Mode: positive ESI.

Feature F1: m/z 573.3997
(573.3987 100)(C31H57O9+ (precursor))  (529.3763 13)(C29H53O8+ (loss of C2H4O))  (448.2618 12)  (447.2580 11)(C22H39O9+ (loss of C9H18))  (359.2060 11)(C18H31O7+)  (292.2378 10)  (291.2317 36)(C19H31O2+)  (247.2064 25)(C17H27O+)  (221.1373 15)  (177.1132 33)  (133.0862 34)  (127.1479 13)(C9H19+)  (121.0667 14)  (89.0596 12)
Annotation: C31H57O9+; most likely C31H56O9 as [M+H]+. No structure assigned. (p = 0.74). Observed at 406 s.
Ranked candidates for C31H56O9 [M+H]+: CCCCCCCCCc1ccc(OCCOCCOCCOCCOCCOCCOCCOCCO)cc1 (0.38); something else (0.62)

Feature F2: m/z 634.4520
(634.4509 100)(C33H64NO10+ (precursor))  (632.4281 4)  (618.4276 5)  (617.4243 14)(C33H61O10+ (loss of NH3))  (491.2888 4)  (292.2353 5)  (291.2310 16)(C19H31O2+)  (247.2052 18)(C17H27O+)  (209.1155 4)  (177.1102 7)  (165.0897 6)  (163.1114 4)(C11H15O+)  (133.0860 13)(C6H13O3+)  (89.0608 5)(C4H9O2+)
Annotation: [M+NH4]+ of C33H60O10; best candidate, uncertain: Nonoxynol-9, CCCCCCCCCc1ccc(OCCOCCOCCOCCOCCOCCOCCOCCOCCO)cc1. Class: Phenol ethers. (p = 0.51). Observed at 406 s.
Ranked candidates for C33H60O10 [M+NH4]+: Nonoxynol-9, CCCCCCCCCc1ccc(OCCOCCOCCOCCOCCOCCOCCOCCOCCO)cc1 (0.51); CCC(C)CCC(CC)c1ccc(OCCOCCOCCOCCOCCOCCOCCOCCOCCO)cc1 (0.07); CCC(C)CC(C)(CC)c1ccc(OCCOCCOCCOCCOCCOCCOCCOCCOCCO)cc1 (0.06); CCCCCCC(C)(C)c1ccc(OCCOCCOCCOCCOCCOCCOCCOCCOCCO)cc1 (0.05); something else (0.31)

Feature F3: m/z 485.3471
(485.3474 100)  (360.2109 14)  (359.2069 38)(C18H31O7+ (loss of C9H18))  (292.2321 15)  (291.2323 22)(C19H31O2+ (loss of C8H18O5))  (247.2047 19)(C17H27O+)  (221.1386 12)  (209.1190 10)  (177.1140 25)  (166.0909 14)  (165.0900 27)(C10H13O2+)  (133.0861 33)  (121.0645 21)(C8H9O+)  (89.0592 23)
Annotation: C27H49O7+; most likely C27H48O7 as [M+H]+. No structure assigned. Class: Benzene and substituted derivatives. (p = 0.90). Observed at 407 s.
Ranked candidates for C27H48O7 [M+H]+: CCCCCCC(C)(C)c1ccc(OCCOCCOCCOCCOCCOCCO)cc1 (0.26); CCCCCCCCCc1ccc(OCCOCCOCCOCCOCCOCCO)cc1 (0.05); something else (0.69)

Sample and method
Sample origin: Homo sapiens
MS platform: maXis
Material: house floor surface swab
Title: Amazon urbanization skin and environmental samples
MassIVE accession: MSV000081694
